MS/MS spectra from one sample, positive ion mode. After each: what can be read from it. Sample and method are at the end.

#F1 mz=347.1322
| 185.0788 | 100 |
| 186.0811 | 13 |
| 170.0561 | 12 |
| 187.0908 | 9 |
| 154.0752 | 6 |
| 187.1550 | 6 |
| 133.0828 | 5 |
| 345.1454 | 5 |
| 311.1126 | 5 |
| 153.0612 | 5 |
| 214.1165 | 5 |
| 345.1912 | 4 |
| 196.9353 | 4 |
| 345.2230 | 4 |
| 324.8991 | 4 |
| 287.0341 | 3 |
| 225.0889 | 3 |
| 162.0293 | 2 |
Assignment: C15H23O9+; most likely C15H22O9 as [M+H]+. No structure assigned. Much of the strong signal is not assigned to this ion. tR 2.4 min.

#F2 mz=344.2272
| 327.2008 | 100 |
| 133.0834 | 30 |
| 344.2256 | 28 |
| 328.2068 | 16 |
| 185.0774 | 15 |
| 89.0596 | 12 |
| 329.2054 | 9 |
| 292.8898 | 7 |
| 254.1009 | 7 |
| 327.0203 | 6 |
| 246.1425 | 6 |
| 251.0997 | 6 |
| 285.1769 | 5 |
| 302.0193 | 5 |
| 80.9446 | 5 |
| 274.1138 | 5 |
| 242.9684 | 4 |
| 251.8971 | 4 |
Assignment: Best structure, with high confidence: heptaethylene glycol, OCCOCCOCCOCCOCCOCCOCCO (C14H30O8, [M+NH4]+). Likely class: Organooxygen compounds. This scan alone may not settle the call. (p = 0.91). tR 2.5 min.
Chance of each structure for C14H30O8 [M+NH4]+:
- heptaethylene glycol, OCCOCCOCCOCCOCCOCCOCCO: 91%
- none of these: 9%
Peak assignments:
- 89.0596 C4H9O2+ (piece *CCOCCO)
- 327.2008 C14H31O8+ loss of NH3
- 344.2256 C14H34NO8+ (precursor)

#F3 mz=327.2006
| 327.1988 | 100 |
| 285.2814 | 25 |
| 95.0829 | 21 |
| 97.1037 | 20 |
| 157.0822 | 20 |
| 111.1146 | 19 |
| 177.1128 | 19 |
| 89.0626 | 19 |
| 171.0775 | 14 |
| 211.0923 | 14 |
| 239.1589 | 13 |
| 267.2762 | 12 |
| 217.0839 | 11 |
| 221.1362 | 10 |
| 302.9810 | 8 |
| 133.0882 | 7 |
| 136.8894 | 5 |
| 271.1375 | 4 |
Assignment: Tentative composition C14H31O8+. Much of the strong signal is not assigned to this ion. tR 2.5 min.

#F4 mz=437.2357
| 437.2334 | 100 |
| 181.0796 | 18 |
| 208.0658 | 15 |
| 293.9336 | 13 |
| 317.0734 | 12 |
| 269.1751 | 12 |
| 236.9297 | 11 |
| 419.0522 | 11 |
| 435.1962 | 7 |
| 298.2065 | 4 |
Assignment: Tentative composition C18H38NaO10+. This ion alone may not settle the call. tR 2.5 min.

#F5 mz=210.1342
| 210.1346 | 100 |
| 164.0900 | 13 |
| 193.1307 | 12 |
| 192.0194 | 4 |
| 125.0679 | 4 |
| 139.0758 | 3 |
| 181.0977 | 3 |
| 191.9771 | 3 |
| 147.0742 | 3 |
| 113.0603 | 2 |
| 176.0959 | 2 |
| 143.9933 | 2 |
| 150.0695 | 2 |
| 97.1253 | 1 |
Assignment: Tentative composition C9H16N5O+. tR 2.6 min.

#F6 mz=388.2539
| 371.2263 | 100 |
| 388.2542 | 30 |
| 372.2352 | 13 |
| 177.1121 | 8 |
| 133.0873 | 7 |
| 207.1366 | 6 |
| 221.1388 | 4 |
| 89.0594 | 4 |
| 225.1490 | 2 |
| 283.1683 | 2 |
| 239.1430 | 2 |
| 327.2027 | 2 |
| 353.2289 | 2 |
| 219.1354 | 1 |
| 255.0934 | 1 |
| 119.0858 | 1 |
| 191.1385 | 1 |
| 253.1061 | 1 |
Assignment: [M+NH4]+ of C16H34O9, probably Octaethylene glycol, OCCOCCOCCOCCOCCOCCOCCOCCO. (p = 0.87). tR 2.6 min.
Chance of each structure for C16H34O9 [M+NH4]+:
- Octaethylene glycol, OCCOCCOCCOCCOCCOCCOCCOCCO: 87%
- none of these: 13%
Peak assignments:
- 177.1121 C8H17O4+ (piece *CCOCCOCCOCCO)
- 207.1366 C13H19O2+
- 371.2263 C16H35O9+ loss of NH3
- 388.2542 C16H38NO9+ (precursor)

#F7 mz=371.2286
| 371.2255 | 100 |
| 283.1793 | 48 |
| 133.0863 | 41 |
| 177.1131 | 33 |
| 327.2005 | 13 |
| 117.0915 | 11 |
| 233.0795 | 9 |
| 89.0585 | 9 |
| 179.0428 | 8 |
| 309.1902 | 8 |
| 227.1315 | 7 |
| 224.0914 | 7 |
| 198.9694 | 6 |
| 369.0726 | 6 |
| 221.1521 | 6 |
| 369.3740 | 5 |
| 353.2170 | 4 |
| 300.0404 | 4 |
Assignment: Composition C16H35O9+; not identified further. This scan alone may not settle the call. (p = 0.92). tR 2.6 min.
Peak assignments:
- 89.0585 C4H9O2+
- 117.0915 C6H13O2+
- 133.0863 C6H13O3+
- 177.1131 C8H17O4+
- 221.1521 C14H21O2+
- 309.1902 C14H29O7+ loss of C2H6O2
- 327.2005 C14H31O8+ loss of C2H4O
- 353.2170 C16H33O8+ loss of H2O
- 371.2255 C16H35O9+ (precursor)

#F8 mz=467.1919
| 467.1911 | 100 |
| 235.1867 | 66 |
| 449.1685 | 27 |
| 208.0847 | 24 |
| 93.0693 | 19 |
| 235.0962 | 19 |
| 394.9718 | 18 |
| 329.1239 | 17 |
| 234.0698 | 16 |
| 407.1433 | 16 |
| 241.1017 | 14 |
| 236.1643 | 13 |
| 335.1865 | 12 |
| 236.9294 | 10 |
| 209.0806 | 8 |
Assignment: Tentative composition C21H32NaO10+. This ion alone may not settle the call. tR 2.7 min.

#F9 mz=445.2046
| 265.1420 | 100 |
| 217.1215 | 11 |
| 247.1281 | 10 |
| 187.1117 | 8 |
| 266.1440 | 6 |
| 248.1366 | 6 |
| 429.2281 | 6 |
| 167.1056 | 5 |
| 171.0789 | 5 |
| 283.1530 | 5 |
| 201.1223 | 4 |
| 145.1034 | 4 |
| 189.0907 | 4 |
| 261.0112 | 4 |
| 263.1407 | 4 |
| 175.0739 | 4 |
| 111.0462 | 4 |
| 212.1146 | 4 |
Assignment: Tentatively dihydrophaseic acid 4-O-glucoside, CC(C=CC1(O)C2(C)COC1(C)CC(OC1OC(CO)C(O)C(O)C1O)C2)=CC(=O)O or a related isomer (C21H32O10, [M+H]+). Likely class: Prenol lipids. (p = 0.66). tR 2.7 min.
Chance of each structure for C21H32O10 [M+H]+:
- dihydrophaseic acid 4-O-glucoside, CC(C=CC1(O)C2(C)COC1(C)CC(OC1OC(CO)C(O)C(O)C1O)C2)=CC(=O)O: 66%
- CC1C2(OC3OC(CO)C(O)C(O)C3O)CC34CC(=O)OC3(CC(O)C4C)C1(C)CO2: 9%
- none of these: 25%
Peak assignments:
- 167.1056 C10H15O2+
- 187.1117 C13H15O+
- 217.1215 C14H17O2+
- 265.1420 C15H21O4+
- 283.1530 C15H23O5+

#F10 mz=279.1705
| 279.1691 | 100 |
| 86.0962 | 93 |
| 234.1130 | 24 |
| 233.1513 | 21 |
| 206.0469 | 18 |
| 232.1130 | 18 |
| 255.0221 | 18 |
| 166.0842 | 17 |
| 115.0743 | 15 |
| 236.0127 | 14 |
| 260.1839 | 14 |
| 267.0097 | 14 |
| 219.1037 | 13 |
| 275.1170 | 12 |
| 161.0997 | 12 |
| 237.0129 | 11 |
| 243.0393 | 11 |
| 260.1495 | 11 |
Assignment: C15H23N2O3+; most likely C15H22N2O3 as [M+H]+. No structure assigned. tR 2.7 min.

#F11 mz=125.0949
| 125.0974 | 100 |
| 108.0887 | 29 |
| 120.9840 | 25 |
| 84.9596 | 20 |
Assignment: Tentative composition C8H13O+. This scan alone may not settle the call. tR 2.7 min.

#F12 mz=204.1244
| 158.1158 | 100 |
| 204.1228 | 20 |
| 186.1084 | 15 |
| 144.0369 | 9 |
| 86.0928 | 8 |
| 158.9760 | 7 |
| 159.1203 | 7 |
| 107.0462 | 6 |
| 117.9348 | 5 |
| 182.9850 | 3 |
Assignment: Tentative composition C9H18NO4+. This scan alone may not settle the call. tR 2.7 min.

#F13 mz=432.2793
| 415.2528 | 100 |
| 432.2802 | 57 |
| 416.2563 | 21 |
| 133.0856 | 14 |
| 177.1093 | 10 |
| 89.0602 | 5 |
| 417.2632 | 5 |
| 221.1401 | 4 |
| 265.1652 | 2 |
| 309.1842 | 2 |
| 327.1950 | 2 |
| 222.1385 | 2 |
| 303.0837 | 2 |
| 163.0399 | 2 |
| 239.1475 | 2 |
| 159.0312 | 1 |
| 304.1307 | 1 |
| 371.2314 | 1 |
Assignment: [M+NH4]+ of C18H38O10, probably Nonaethylene glycol, OCCOCCOCCOCCOCCOCCOCCOCCOCCO. Likely class: Organooxygen compounds. (p = 0.86). tR 2.7 min.
Chance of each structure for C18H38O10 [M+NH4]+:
- Nonaethylene glycol, OCCOCCOCCOCCOCCOCCOCCOCCOCCO: 86%
- none of these: 14%
Peak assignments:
- 89.0602 C4H9O2+ (piece *CCOCCO)
- 133.0856 C6H13O3+ (piece *CCOCCOCCO)
- 415.2528 C18H39O10+ loss of NH3
- 432.2802 C18H42NO10+ (precursor)

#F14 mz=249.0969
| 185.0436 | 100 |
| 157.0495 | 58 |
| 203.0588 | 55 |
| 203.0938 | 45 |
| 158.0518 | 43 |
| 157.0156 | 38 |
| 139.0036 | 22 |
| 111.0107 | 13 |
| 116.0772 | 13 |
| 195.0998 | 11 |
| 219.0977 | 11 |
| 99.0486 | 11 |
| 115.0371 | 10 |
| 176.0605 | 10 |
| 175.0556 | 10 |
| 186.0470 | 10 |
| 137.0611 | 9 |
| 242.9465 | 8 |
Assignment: Composition C10H17O7+; not identified further. This scan alone may not settle the call. tR 2.8 min.

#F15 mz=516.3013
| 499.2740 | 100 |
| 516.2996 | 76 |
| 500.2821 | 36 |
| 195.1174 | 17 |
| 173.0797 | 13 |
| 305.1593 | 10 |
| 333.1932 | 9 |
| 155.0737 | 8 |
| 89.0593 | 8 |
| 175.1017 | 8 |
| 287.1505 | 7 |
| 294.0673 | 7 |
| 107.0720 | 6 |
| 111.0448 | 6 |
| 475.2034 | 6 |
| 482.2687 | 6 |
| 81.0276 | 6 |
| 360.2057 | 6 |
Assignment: Precursor loses NH3 to 499.2740. By mass alone: 111.0448 C6H7O2+, 89.0593 C4H9O2+. No confident formula. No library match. tR 2.8 min.

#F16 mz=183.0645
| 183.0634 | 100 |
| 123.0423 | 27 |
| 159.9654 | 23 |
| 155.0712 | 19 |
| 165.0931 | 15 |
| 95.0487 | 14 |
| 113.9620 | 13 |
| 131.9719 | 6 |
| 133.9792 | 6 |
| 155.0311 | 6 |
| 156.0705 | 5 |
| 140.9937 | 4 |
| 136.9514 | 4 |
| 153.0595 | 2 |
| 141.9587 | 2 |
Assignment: Composition C9H11O4+; not identified further. tR 2.8 min.

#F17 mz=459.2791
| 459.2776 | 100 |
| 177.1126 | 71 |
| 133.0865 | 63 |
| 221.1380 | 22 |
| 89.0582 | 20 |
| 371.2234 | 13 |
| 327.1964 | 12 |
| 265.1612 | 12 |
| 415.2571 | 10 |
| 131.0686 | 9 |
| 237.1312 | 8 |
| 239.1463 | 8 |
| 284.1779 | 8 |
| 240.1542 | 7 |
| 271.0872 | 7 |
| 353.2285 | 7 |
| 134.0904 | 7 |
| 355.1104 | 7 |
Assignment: [M+H]+ of C20H42O11, probably decaethylene glycol, OCCOCCOCCOCCOCCOCCOCCOCCOCCOCCO. This scan alone may not settle the call. (p = 0.77). tR 2.8 min.
Chance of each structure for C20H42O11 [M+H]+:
- decaethylene glycol, OCCOCCOCCOCCOCCOCCOCCOCCOCCOCCO: 77%
- none of these: 23%
Peak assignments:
- 133.0865 C6H13O3+ (piece *CCOCCOCCO)
- 177.1126 C8H17O4+ (piece *CCOCCOCCOCCO)
- 221.1380 C10H21O5+ (piece *CCOCCOCCOCCOCCO)
- 237.1312 C10H21O6+ (piece *OCCOCCOCCOCCOCCO)
- 459.2776 C20H43O11+ (precursor)

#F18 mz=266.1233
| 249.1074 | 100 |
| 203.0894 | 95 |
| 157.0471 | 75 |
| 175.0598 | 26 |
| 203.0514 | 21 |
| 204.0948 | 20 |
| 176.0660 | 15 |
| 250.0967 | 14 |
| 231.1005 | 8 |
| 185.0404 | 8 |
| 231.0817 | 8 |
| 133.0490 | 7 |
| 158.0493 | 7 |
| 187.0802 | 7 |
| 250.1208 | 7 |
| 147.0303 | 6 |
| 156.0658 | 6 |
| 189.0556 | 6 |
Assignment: Composition C10H20NO7+; not identified further. This scan alone may not settle the call. Much of the strong signal is not assigned to this ion. tR 2.9 min.

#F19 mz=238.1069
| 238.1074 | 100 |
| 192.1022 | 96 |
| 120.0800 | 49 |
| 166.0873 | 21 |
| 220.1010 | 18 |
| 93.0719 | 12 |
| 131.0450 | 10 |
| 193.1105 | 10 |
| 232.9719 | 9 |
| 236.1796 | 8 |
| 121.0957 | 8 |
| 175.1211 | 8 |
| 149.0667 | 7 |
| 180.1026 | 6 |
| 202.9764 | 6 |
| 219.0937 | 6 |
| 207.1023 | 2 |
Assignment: Tentatively N-lactoyl-phenylalanine, CC(O)C(=O)NC(Cc1ccccc1)C(=O)O or a related isomer (C12H15NO4, [M+H]+). Likely class: Carboxylic acids and derivatives. This scan alone may not settle the call. (p = 0.59). tR 2.9 min.
Chance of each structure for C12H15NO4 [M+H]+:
- N-lactoyl-phenylalanine, CC(O)C(=O)NC(Cc1ccccc1)C(=O)O: 29%
- 3-hydroxypropionyl phenylalanine, O=C(CCO)NC(Cc1ccccc1)C(=O)O: 5%
- none of these: 66%
Peak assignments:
- 120.0800 C8H10N+
- 166.0873 C9H12NO2+ loss of C3H4O2
- 180.1026 C10H14NO2+ loss of C2H2O2
- 192.1022 C11H14NO2+ loss of CH2O2
- 193.1105 C11H15NO2+•
- 238.1074 C12H16NO4+ (precursor)

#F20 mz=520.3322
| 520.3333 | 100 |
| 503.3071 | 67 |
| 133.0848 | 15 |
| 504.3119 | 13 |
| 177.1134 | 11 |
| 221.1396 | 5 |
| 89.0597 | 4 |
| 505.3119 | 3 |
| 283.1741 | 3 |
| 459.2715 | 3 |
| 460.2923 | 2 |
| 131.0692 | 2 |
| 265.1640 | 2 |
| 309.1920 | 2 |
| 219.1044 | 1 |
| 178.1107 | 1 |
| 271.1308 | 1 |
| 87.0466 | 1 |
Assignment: [M+NH4]+ of C22H46O12, probably undecaethylene glycol, OCCOCCOCCOCCOCCOCCOCCOCCOCCOCCOCCO. Likely class: Organooxygen compounds. (p = 0.85). tR 2.9 min.
Chance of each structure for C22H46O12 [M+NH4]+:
- undecaethylene glycol, OCCOCCOCCOCCOCCOCCOCCOCCOCCOCCOCCO: 85%
- none of these: 15%
Peak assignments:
- 89.0597 C4H9O2+ (piece *CCOCCO)
- 133.0848 C6H13O3+ (piece *CCOCCOCCO)
- 177.1134 C11H15NO+•
- 221.1396 C10H21O5+ (piece *CCOCCOCCOCCOCCO)
- 283.1741 C12H27O7+ (piece *OCCOCCOCCOCCOCCOCCO)
- 503.3071 C22H47O12+ loss of NH3
- 520.3333 C22H50NO12+ (precursor)

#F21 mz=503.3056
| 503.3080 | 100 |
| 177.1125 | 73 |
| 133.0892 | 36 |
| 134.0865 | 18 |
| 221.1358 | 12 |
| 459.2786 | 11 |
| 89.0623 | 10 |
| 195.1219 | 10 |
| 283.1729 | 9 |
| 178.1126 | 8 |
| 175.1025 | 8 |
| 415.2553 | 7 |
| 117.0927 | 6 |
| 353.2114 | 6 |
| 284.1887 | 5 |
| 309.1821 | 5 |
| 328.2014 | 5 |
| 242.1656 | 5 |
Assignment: [M+H]+ of C22H46O12, probably undecaethylene glycol, OCCOCCOCCOCCOCCOCCOCCOCCOCCOCCOCCO. Likely class: Organooxygen compounds. (p = 0.83). tR 2.9 min.
Chance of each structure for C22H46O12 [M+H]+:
- undecaethylene glycol, OCCOCCOCCOCCOCCOCCOCCOCCOCCOCCOCCO: 83%
- none of these: 17%
Peak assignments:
- 177.1125 C8H17O4+ (piece *CCOCCOCCOCCO)
- 195.1219 C8H19O5+ (piece *OCCOCCOCCOCCO)
- 283.1729 C12H27O7+ (piece *OCCOCCOCCOCCOCCOCCO)
- 415.2553 C18H39O10+ (piece *OCCOCCOCCOCCOCCOCCOCCOCCOCCO)
- 459.2786 C20H43O11+ loss of C2H4O
- 503.3080 C22H47O12+ (precursor)

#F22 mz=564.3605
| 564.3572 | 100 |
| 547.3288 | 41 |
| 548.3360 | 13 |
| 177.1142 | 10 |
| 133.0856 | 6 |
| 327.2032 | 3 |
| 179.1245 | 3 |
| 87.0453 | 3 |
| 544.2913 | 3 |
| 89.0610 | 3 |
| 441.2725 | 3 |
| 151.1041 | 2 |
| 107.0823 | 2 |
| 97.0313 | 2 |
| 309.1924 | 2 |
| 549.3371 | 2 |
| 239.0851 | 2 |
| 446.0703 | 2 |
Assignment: Composition C24H54NO13+; not identified further. Likely class: Organooxygen compounds. This scan alone may not settle the call. (p = 0.97). tR 3.0 min.
Peak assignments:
- 133.0856 C6H13O3+
- 177.1142 C11H15NO+•
- 327.2032 C14H31O8+
- 547.3288 C24H51O13+ loss of NH3
- 564.3572 C24H54NO13+ (precursor)

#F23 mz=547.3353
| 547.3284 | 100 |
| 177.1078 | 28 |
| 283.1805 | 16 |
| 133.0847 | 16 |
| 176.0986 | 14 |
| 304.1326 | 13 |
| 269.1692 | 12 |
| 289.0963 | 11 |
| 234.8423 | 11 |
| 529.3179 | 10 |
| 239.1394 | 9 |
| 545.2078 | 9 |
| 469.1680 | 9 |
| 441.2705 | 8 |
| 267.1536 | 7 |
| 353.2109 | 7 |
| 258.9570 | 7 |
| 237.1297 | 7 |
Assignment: Composition C24H51O13+; not identified further. This scan alone may not settle the call. tR 3.0 min.

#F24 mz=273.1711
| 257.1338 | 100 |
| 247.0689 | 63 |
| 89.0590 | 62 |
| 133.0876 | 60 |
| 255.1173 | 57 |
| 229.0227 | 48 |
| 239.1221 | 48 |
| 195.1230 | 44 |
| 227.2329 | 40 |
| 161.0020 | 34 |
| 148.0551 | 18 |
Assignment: Precursor loses C6H6 to 195.1230. By mass alone: 89.0590 C4H9O2+. Commonly read as 89.0590 (polyethylene glycol unit), though other structures fit. No confident formula. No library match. tR 3.0 min.

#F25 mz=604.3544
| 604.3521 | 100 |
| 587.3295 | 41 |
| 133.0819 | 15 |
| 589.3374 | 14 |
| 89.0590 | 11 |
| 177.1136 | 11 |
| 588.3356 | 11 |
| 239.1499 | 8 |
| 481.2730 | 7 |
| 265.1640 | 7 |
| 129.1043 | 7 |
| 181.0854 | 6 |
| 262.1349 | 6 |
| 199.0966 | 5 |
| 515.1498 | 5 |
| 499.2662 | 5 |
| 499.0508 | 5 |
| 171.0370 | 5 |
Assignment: Composition C26H54NO14+; not identified further. This scan alone may not settle the call. (p = 0.92). tR 3.0 min.
Peak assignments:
- 89.0590 C4H9O2+
- 177.1136 C11H15NO+•
- 181.0854 C10H13O3+
- 199.0966 C10H15O4+
- 239.1499 C10H23O6+
- 262.1349 C19H18O+•
- 265.1640 C12H25O6+
- 587.3295 C26H51O14+ loss of NH3
- 604.3521 C26H54NO14+ (precursor)

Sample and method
Organism: Homo sapiens
MS platform: maXis
Preparation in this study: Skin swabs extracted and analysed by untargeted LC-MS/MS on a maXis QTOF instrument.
Material: skin swab
Clinical group: psoriasis
Title: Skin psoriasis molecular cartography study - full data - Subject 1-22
Tags: Skin, Psoriasis
MassIVE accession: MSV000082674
